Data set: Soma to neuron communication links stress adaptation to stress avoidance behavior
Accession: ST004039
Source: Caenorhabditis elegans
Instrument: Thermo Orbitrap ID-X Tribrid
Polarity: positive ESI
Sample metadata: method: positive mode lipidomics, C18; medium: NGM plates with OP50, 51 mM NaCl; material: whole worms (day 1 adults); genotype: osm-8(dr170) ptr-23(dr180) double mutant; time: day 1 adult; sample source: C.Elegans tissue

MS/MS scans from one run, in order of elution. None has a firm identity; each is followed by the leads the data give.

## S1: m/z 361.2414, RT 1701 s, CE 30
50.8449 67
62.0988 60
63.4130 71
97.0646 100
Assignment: Ion formula probably C18H34NO6+. The selected precursor is its M+1 isotope peak. The spectrum may be mixed.

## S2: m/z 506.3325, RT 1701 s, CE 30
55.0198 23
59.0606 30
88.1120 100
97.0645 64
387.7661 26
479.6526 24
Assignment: By mass alone: 97.0645 C6H9O+, 88.1120 C5H14N+, 59.0606 C2H7N2+. Formula: undetermined. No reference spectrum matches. The spectrum may be mixed.

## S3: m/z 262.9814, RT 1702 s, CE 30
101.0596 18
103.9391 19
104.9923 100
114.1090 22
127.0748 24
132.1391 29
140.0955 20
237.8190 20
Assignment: Formula: undetermined. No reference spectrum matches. The spectrum may be mixed.
